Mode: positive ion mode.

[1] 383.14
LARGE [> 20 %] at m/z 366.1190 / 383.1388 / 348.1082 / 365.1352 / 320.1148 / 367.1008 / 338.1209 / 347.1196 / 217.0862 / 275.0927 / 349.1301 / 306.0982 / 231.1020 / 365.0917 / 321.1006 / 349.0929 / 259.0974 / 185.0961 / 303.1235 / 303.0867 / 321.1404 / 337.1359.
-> Reads as metal adduct ion. Estimated probability 0.67. Observed at 142 s.

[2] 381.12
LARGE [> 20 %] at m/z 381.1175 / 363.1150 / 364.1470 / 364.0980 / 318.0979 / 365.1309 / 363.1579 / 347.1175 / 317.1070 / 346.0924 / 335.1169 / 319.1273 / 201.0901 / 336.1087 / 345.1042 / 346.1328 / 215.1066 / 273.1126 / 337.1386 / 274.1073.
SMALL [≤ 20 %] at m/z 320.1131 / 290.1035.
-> No formula scored well. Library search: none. Observed at 142 s.

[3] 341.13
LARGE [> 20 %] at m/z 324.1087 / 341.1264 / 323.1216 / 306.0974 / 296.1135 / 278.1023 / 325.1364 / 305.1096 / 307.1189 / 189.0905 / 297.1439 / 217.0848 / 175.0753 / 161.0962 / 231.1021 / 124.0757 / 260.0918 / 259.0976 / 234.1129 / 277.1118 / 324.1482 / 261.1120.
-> Reads as metal adduct ion. Estimated probability 0.65. Observed at 142 s.

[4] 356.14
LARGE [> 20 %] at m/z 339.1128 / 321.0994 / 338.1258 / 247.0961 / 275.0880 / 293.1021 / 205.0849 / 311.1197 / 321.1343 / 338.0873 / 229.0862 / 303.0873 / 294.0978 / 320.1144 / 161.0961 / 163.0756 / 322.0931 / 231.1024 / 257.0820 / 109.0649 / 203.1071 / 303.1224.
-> No formula scored well. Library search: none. Observed at 142 s.

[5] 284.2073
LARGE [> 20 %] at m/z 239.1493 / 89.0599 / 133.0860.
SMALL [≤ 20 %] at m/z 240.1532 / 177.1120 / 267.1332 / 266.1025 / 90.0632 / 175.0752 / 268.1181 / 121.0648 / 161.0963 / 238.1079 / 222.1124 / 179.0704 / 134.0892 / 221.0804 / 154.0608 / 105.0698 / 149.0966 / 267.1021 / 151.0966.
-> By mass alone: 154.0608 C6H8N3O2+. No formula scored well. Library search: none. Observed at 143 s.

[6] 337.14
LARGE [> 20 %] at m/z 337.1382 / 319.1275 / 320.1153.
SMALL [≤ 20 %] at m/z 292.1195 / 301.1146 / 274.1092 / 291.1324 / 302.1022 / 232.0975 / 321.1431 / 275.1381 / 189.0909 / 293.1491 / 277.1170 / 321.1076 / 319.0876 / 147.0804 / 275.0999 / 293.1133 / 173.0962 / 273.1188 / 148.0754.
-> No formula scored well. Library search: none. Observed at 143 s.

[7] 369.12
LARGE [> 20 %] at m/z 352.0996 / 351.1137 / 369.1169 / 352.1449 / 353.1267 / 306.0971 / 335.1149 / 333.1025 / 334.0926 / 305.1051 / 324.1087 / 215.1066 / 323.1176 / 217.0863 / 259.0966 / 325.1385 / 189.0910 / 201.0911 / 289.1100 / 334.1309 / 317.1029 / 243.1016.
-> Reads as metal adduct ion. Estimated probability 0.52. Observed at 143 s.

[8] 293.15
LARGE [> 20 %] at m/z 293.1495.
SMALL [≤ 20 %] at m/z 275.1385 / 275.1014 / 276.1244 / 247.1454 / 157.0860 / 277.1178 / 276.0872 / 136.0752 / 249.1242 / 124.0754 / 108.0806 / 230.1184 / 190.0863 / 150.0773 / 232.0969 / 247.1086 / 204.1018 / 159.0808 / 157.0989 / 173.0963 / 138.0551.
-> By mass alone: 108.0806 C7H10N+. No formula scored well. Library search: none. Observed at 143 s.

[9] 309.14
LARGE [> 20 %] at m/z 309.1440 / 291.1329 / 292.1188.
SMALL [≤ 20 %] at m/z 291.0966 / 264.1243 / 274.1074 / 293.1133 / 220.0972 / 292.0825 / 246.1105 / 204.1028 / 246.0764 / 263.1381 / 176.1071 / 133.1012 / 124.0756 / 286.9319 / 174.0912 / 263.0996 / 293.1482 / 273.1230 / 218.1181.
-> Likely calcium adduct ion: CaC12H29O4S+. Estimated probability 0.65. Observed at 144 s.

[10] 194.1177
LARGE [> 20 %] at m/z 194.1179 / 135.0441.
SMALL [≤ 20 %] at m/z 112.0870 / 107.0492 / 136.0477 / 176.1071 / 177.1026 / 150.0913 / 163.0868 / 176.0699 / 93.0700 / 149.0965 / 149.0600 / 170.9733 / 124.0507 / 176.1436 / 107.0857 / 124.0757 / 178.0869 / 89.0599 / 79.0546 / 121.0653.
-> No formula scored well. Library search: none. Observed at 144 s.

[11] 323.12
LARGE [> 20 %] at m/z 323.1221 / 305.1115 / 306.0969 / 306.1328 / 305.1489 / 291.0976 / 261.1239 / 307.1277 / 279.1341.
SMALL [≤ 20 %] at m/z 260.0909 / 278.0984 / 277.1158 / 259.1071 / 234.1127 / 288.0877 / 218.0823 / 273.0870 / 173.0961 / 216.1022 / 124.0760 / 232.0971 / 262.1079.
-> No formula scored well. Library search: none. Observed at 145 s.

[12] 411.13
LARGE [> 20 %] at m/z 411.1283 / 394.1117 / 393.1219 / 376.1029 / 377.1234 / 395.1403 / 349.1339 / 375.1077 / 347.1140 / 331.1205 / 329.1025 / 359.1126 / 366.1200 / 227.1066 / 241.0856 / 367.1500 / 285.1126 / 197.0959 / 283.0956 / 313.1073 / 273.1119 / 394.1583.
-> No formula scored well. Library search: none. Observed at 145 s.

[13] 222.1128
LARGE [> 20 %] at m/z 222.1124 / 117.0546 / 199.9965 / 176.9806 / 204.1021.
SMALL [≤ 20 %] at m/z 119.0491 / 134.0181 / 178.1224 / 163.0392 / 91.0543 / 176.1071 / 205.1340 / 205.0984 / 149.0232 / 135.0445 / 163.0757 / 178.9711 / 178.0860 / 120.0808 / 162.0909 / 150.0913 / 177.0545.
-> By mass alone: 120.0808 C8H10N+, 117.0546 C5H9O3+, 91.0543 C7H7+. Often a marker: 120.0808 (phenylalanine immonium), 91.0543 (benzyl or tropylium); isomers are possible. No formula scored well. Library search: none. Observed at 146 s.

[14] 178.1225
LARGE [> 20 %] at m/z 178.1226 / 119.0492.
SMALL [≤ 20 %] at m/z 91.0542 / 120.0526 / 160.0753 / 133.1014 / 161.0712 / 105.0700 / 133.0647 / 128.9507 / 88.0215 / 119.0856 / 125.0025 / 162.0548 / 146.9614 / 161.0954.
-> By mass alone: 91.0542 C7H7+. Often a marker: 91.0542 (benzyl or tropylium); isomers are possible. No formula scored well. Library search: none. Observed at 147 s.

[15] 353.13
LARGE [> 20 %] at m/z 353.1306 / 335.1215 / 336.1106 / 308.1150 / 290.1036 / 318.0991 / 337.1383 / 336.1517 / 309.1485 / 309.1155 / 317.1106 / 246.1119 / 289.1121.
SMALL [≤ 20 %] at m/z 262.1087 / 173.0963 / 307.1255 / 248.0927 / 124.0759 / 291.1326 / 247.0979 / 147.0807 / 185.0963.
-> No formula scored well. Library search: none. Observed at 147 s.

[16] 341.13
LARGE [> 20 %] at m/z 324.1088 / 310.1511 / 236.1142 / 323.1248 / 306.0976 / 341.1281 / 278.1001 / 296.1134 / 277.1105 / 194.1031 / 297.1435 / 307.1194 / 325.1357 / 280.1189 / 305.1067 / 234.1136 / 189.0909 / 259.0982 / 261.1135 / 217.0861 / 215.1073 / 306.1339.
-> Reads as metal adduct ion. Estimated probability 0.65. Observed at 148 s.

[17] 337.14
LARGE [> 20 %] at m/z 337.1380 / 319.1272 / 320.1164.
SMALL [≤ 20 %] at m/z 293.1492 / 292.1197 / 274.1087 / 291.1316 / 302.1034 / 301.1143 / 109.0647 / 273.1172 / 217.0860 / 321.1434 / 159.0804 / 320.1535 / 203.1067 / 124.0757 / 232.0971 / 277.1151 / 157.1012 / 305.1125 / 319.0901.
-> By mass alone: 157.1012 C12H13+. No formula scored well. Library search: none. Observed at 149 s.

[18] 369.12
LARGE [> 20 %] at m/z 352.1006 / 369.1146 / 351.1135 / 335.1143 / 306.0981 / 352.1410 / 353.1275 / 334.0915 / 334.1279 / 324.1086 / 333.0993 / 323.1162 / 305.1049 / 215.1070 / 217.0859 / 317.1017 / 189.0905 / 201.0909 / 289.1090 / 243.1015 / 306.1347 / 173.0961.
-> Reads as metal adduct ion. Estimated probability 0.52. Observed at 149 s.

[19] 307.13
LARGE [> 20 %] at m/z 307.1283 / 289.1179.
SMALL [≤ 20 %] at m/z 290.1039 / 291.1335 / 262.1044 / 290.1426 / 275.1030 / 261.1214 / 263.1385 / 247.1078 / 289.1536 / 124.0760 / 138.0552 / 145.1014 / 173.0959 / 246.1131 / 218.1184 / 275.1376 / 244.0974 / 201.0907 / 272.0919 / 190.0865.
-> Likely calcium adduct ion: CaC12H24N2O3Na+. Estimated probability 0.60. Observed at 149 s.

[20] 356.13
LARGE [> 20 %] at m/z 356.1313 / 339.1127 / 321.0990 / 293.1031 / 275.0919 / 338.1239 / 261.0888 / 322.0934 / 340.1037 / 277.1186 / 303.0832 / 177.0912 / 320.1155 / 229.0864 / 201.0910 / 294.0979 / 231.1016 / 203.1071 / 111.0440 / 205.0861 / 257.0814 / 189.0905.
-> Reads as metal adduct ion. Estimated probability 0.65. Observed at 149 s.

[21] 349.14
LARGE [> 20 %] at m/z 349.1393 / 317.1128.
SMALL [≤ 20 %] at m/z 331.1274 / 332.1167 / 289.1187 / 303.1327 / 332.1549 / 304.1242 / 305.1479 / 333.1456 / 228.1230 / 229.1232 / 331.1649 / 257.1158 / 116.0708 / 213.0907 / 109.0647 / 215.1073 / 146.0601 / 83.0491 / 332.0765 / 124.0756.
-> By mass alone: 116.0708 C5H10NO2+. No formula scored well. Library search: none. Observed at 150 s.

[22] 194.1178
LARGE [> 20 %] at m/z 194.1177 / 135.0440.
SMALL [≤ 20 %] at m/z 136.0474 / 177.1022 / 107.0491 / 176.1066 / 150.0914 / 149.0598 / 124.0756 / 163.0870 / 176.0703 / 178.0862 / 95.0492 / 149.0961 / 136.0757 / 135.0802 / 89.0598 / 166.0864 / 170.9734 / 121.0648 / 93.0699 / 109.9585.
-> No formula scored well. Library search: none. Observed at 151 s.

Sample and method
Source given for the study: environmental samples
Instrument: Q Exactive
Preparation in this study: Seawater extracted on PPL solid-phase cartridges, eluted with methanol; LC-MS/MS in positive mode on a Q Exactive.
Material: seawater dissolved organic matter
Method: positive mode
Extract: PPL solid-phase extraction
Data set: Marine DOM Hawaii K-Bay Survey
Keywords: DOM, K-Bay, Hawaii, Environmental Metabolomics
